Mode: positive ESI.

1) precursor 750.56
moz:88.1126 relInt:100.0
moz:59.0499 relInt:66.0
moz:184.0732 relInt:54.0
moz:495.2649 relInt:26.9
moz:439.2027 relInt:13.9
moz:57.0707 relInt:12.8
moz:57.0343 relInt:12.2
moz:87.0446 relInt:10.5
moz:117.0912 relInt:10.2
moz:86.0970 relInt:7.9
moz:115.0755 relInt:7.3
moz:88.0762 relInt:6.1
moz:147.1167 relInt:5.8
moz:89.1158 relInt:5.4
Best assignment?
Small ions: 117.0912 C6H13O2+, 115.0755 C6H11O2+, 88.1126 C5H14N+, 88.0762 C4H10NO+, 87.0446 C4H7O2+, 86.0970 C5H12N+, 59.0499 C3H7O+, 57.0707 C4H9+, 57.0343 C3H5O+. No confident formula. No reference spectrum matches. Elutes at 54.9 min.

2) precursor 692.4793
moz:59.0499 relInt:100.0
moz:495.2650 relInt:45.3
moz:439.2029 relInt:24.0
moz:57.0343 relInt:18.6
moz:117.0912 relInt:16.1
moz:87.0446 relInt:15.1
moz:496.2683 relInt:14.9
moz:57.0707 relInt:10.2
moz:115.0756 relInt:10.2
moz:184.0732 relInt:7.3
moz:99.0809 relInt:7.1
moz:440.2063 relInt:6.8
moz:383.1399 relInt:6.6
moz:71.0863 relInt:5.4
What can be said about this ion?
Small ions: 117.0912 C6H13O2+, 115.0756 C6H11O2+, 99.0809 C6H11O+, 87.0446 C4H7O2+, 71.0863 C5H11+, 59.0499 C3H7O+, 57.0707 C4H9+, 57.0343 C3H5O+. No confident formula. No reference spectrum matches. Elutes at 54.9 min.

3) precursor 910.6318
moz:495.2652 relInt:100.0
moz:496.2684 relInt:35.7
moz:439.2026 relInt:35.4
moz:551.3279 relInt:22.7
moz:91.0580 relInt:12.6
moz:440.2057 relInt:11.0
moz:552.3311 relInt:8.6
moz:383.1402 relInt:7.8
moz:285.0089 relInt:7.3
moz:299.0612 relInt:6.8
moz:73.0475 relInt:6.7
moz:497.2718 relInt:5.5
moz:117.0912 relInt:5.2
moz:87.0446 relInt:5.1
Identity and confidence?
Small ions: 117.0912 C6H13O2+, 87.0446 C4H7O2+. No confident formula. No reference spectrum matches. Elutes at 54.9 min.

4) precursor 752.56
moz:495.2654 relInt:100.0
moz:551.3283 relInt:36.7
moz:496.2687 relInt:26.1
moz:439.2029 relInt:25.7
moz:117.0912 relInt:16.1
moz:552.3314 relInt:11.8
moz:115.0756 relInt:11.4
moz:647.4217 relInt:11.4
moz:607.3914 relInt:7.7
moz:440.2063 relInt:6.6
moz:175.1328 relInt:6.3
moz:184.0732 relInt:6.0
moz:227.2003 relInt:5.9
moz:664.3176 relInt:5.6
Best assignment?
Small ions: 117.0912 C6H13O2+, 115.0756 C6H11O2+. No confident formula. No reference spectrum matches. Elutes at 54.9 min.

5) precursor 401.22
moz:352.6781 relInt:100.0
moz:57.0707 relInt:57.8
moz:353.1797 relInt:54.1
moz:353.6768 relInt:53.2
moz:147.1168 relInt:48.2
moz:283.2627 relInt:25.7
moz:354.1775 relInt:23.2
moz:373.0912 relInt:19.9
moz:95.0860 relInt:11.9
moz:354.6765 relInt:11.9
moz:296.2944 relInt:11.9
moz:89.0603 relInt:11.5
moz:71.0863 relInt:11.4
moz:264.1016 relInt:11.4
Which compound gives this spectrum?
Small ions: 95.0860 C7H11+, 89.0603 C4H9O2+, 71.0863 C5H11+, 57.0707 C4H9+. No confident formula. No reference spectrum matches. Elutes at 54.9 min.

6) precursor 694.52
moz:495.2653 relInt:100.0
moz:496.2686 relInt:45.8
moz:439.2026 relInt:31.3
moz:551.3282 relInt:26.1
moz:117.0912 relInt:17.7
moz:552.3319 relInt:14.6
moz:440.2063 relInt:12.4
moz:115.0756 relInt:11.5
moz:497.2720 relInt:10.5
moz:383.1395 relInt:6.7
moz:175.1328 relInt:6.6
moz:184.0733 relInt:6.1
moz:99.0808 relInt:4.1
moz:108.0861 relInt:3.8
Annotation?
Small ions: 117.0912 C6H13O2+, 115.0756 C6H11O2+. No confident formula. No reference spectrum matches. Elutes at 54.9 min.

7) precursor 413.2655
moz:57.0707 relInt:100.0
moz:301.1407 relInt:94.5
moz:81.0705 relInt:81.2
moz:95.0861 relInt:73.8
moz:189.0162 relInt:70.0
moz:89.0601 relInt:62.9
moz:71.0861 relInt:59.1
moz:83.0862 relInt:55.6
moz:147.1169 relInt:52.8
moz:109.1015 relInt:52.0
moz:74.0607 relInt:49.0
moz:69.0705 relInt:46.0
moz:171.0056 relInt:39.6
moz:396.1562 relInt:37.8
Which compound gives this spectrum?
Small ions: 147.1169 C11H15+, 109.1015 C8H13+, 95.0861 C7H11+, 89.0601 C4H9O2+, 83.0862 C6H11+, 81.0705 C6H9+, 74.0607 C3H8NO+, 71.0861 C5H11+, 69.0705 C5H9+, 57.0707 C4H9+. Possible markers: 89.0601 (polyethylene glycol unit). No confident formula. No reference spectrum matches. Elutes at 55.0 min.

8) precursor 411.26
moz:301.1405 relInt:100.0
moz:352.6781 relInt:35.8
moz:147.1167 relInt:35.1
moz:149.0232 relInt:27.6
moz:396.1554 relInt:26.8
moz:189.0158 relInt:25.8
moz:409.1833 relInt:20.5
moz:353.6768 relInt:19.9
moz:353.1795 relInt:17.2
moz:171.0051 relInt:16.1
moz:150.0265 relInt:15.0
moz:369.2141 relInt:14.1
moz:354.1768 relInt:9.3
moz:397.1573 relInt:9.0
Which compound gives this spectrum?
No confident formula. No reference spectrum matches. Elutes at 55.0 min.

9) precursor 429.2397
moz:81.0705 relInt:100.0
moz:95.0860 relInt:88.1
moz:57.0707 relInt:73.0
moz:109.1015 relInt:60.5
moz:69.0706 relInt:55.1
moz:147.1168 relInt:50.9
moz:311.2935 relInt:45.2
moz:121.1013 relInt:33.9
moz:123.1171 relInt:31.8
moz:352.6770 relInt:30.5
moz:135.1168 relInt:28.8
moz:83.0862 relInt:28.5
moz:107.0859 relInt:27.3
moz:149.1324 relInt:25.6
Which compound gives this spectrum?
Small ions: 135.1168 C10H15+, 123.1171 C9H15+, 121.1013 C9H13+, 109.1015 C8H13+, 107.0859 C8H11+, 95.0860 C7H11+, 83.0862 C6H11+, 81.0705 C6H9+, 69.0706 C5H9+, 57.0707 C4H9+. No confident formula. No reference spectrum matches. Elutes at 55.0 min.

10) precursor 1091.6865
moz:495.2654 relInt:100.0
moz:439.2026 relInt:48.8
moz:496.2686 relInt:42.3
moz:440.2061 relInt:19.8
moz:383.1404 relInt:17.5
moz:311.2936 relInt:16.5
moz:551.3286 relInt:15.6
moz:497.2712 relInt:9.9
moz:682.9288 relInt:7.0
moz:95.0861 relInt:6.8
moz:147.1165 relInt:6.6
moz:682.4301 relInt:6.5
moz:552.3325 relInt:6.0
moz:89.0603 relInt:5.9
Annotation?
Small ions: 95.0861 C7H11+, 89.0603 C4H9O2+. No confident formula. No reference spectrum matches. Elutes at 55.0 min.

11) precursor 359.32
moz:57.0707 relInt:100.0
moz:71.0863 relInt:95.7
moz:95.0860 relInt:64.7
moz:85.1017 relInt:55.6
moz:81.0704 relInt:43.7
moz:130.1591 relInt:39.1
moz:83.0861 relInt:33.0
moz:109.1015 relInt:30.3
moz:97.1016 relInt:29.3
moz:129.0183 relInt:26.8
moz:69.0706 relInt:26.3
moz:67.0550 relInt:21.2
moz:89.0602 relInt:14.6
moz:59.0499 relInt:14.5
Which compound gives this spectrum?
Small ions: 130.1591 C8H20N+, 109.1015 C8H13+, 97.1016 C7H13+, 95.0860 C7H11+, 89.0602 C4H9O2+, 85.1017 C6H13+, 83.0861 C6H11+, 81.0704 C6H9+, 71.0863 C5H11+, 69.0706 C5H9+, 67.0550 C5H7+, 59.0499 C3H7O+, 57.0707 C4H9+. No confident formula. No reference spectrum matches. Elutes at 55.1 min.

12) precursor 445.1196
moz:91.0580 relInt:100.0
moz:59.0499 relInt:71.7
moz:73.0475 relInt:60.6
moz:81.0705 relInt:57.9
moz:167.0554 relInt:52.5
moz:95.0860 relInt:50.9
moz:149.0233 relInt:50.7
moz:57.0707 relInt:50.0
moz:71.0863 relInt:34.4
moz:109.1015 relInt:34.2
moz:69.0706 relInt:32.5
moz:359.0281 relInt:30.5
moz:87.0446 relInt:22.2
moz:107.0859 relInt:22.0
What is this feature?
Small ions: 109.1015 C8H13+, 107.0859 C8H11+, 95.0860 C7H11+, 87.0446 C4H7O2+, 81.0705 C6H9+, 71.0863 C5H11+, 69.0706 C5H9+, 59.0499 C3H7O+, 57.0707 C4H9+. No confident formula. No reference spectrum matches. Elutes at 55.1 min.

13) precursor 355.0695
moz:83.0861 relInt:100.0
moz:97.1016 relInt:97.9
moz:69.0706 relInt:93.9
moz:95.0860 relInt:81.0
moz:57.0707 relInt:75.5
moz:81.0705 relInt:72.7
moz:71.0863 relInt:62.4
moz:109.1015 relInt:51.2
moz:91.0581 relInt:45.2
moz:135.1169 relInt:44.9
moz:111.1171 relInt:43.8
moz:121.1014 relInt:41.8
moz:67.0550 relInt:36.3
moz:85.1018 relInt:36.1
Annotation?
Small ions: 135.1169 C10H15+, 121.1014 C9H13+, 111.1171 C8H15+, 109.1015 C8H13+, 97.1016 C7H13+, 95.0860 C7H11+, 85.1018 C6H13+, 83.0861 C6H11+, 81.0705 C6H9+, 71.0863 C5H11+, 69.0706 C5H9+, 67.0550 C5H7+, 57.0707 C4H9+. No confident formula. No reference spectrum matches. Elutes at 55.1 min.

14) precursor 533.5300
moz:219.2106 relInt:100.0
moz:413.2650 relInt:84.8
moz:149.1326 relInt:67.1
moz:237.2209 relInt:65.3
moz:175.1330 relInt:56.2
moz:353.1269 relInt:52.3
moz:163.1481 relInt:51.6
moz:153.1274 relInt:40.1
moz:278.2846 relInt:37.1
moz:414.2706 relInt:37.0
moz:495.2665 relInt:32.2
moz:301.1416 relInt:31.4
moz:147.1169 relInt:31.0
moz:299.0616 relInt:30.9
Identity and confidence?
Small ions: 149.1326 C11H17+, 147.1169 C11H15+. No confident formula. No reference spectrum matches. Elutes at 55.1 min.

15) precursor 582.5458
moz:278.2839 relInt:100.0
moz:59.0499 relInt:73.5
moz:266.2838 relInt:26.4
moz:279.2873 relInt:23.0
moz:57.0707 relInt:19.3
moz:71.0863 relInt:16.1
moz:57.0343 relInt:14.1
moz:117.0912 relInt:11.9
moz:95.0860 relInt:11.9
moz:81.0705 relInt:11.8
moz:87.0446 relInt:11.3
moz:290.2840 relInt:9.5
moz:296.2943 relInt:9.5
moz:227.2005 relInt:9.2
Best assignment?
Small ions: 117.0912 C6H13O2+, 95.0860 C7H11+, 87.0446 C4H7O2+, 81.0705 C6H9+, 71.0863 C5H11+, 59.0499 C3H7O+, 57.0707 C4H9+, 57.0343 C3H5O+. No confident formula. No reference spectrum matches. Elutes at 55.1 min.

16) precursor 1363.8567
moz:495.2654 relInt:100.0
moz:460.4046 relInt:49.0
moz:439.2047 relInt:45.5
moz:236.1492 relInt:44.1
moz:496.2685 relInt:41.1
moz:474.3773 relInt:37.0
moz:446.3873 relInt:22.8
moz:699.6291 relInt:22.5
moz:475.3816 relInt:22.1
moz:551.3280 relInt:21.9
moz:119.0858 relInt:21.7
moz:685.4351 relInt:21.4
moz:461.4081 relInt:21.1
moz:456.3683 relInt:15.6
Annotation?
Small ions: 119.0858 C9H11+. No confident formula. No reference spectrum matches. Elutes at 55.1 min.

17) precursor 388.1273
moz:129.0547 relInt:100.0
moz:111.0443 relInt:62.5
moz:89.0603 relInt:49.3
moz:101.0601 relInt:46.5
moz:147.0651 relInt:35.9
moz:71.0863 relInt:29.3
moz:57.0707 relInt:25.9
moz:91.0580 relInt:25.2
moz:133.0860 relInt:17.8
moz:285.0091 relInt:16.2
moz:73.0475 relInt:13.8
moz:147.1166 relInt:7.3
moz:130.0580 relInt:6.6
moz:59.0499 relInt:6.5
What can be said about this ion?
Small ions: 129.0547 C6H9O3+, 111.0443 C6H7O2+, 101.0601 C5H9O2+, 89.0603 C4H9O2+, 71.0863 C5H11+, 59.0499 C3H7O+, 57.0707 C4H9+. Possible markers: 89.0603 (polyethylene glycol unit). No confident formula. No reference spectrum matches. Elutes at 55.1 min.

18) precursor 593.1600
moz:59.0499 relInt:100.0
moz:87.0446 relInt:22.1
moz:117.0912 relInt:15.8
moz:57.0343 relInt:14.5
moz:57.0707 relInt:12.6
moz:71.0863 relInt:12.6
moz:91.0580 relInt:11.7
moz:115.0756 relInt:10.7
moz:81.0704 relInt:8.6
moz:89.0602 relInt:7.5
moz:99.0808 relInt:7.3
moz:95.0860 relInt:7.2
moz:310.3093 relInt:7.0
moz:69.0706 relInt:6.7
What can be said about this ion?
Reads as siloxane background ion. A better scan would help confirm this. Confidence 0.93. Elutes at 55.1 min.

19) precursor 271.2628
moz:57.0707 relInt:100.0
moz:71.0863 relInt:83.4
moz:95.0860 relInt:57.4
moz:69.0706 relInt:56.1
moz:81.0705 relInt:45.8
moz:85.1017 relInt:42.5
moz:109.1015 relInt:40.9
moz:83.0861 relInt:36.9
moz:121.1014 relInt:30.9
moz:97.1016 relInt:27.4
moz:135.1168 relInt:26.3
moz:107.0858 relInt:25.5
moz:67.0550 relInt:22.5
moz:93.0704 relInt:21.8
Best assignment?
Small ions: 97.1016 C7H13+, 85.1017 C6H13+, 83.0861 C6H11+, 71.0863 C5H11+, 69.0706 C5H9+, 67.0550 C5H7+, 57.0707 C4H9+. No confident formula. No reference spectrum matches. Elutes at 55.1 min.

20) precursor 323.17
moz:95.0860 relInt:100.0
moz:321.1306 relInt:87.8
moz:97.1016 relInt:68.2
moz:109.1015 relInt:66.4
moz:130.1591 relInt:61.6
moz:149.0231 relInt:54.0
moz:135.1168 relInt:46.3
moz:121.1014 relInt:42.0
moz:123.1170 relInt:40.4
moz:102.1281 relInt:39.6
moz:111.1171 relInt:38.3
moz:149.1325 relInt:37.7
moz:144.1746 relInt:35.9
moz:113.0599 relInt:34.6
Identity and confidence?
Small ions: 130.1591 C8H20N+, 123.1170 C9H15+, 121.1014 C9H13+, 113.0599 C6H9O2+, 111.1171 C8H15+, 109.1015 C8H13+, 102.1281 C6H16N+, 97.1016 C7H13+, 95.0860 C7H11+. No confident formula. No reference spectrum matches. Elutes at 55.1 min.

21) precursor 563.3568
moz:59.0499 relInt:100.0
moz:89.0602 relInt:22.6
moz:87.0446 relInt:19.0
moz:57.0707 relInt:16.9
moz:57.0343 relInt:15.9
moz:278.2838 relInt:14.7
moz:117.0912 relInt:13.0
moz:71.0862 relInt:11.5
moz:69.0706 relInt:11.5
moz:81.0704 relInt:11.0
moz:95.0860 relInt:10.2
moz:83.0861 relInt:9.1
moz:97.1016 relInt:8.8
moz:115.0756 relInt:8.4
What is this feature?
Small ions: 117.0912 C6H13O2+, 115.0756 C6H11O2+, 97.1016 C7H13+, 95.0860 C7H11+, 89.0602 C4H9O2+, 87.0446 C4H7O2+, 83.0861 C6H11+, 81.0704 C6H9+, 71.0862 C5H11+, 69.0706 C5H9+, 59.0499 C3H7O+, 57.0707 C4H9+, 57.0343 C3H5O+. Possible markers: 89.0602 (polyethylene glycol unit). No confident formula. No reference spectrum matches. Elutes at 55.2 min.

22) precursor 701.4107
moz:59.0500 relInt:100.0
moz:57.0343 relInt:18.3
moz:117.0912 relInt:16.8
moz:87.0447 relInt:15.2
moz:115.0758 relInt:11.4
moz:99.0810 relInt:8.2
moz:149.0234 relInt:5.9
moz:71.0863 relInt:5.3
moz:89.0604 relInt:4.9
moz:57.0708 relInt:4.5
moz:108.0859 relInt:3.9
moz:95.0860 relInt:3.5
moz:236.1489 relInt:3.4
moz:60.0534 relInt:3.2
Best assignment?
Small ions: 117.0912 C6H13O2+, 115.0758 C6H11O2+, 99.0810 C6H11O+, 87.0447 C4H7O2+, 71.0863 C5H11+, 59.0500 C3H7O+, 57.0343 C3H5O+. No confident formula. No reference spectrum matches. Elutes at 55.2 min.

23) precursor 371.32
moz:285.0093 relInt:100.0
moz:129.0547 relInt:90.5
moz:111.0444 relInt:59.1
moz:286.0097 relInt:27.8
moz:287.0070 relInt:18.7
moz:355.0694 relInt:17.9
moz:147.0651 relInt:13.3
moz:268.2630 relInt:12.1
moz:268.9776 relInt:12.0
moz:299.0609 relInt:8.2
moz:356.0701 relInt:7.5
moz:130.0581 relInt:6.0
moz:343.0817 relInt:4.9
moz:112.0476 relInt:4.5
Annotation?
Reads as siloxane background ion. A better scan would help confirm this. Confidence 0.93. Elutes at 55.2 min.

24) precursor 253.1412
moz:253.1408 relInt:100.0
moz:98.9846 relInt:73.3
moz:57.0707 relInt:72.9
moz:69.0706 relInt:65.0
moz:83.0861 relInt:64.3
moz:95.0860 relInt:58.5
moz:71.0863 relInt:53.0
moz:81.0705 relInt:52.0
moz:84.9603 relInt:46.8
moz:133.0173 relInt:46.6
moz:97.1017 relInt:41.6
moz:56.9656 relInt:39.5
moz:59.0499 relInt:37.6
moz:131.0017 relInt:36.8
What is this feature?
Small ions: 97.1017 C7H13+, 95.0860 C7H11+, 83.0861 C6H11+, 81.0705 C6H9+, 71.0863 C5H11+, 69.0706 C5H9+, 59.0499 C3H7O+, 57.0707 C4H9+. No confident formula. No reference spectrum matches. Elutes at 55.2 min.

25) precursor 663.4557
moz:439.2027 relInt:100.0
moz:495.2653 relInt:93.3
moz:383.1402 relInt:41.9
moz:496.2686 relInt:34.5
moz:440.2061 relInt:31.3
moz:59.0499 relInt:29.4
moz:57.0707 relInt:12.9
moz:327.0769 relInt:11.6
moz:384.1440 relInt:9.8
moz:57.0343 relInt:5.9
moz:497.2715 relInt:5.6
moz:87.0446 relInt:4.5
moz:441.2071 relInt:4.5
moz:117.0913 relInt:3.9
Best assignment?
Small ions: 59.0499 C3H7O+, 57.0707 C4H9+, 57.0343 C3H5O+. No confident formula. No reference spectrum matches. Elutes at 55.3 min.

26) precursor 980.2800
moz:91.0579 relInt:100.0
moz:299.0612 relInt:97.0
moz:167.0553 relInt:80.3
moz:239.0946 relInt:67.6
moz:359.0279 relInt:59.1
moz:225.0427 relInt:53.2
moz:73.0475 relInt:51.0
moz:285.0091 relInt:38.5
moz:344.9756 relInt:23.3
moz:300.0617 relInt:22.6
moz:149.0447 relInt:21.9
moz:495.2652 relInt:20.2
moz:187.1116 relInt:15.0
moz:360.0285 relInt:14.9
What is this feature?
Reads as siloxane background ion. Confidence 0.95. Elutes at 55.3 min.

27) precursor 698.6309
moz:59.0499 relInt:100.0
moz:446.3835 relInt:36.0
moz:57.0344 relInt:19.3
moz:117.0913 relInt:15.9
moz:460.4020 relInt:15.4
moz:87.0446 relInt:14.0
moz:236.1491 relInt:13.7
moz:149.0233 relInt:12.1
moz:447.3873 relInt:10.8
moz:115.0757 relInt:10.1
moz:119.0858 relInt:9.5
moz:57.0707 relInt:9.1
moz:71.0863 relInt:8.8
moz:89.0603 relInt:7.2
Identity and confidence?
Small ions: 119.0858 C9H11+, 117.0913 C6H13O2+, 115.0757 C6H11O2+, 89.0603 C4H9O2+, 87.0446 C4H7O2+, 71.0863 C5H11+, 59.0499 C3H7O+, 57.0707 C4H9+, 57.0344 C3H5O+. No confident formula. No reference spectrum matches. Elutes at 55.3 min.

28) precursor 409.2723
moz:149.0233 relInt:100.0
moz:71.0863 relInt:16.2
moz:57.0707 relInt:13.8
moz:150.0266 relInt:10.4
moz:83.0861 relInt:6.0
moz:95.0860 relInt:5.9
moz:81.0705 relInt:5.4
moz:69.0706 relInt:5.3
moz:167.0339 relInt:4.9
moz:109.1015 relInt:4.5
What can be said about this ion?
Small ions: 95.0860 C7H11+, 83.0861 C6H11+, 81.0705 C6H9+, 71.0863 C5H11+, 69.0706 C5H9+, 57.0707 C4H9+. No confident formula. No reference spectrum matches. Elutes at 55.3 min.

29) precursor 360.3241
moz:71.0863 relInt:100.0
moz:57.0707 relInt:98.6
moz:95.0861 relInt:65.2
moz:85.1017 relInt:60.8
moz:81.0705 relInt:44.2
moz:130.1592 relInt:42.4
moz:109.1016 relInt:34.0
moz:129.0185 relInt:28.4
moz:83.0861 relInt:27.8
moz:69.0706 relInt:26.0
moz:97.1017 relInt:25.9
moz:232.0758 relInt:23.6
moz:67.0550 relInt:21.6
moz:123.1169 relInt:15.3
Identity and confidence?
Small ions: 130.1592 C8H20N+, 123.1169 C9H15+, 109.1016 C8H13+, 97.1017 C7H13+, 95.0861 C7H11+, 85.1017 C6H13+, 83.0861 C6H11+, 81.0705 C6H9+, 71.0863 C5H11+, 69.0706 C5H9+, 67.0550 C5H7+, 57.0707 C4H9+. No confident formula. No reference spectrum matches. Elutes at 55.4 min.

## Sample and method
Organism: Theonella swinhoei
Instrument: Q Exactive
Preparation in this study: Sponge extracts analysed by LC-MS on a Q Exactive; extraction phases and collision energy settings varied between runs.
Data set: Theonella swinhoei (white chemotype)
Repository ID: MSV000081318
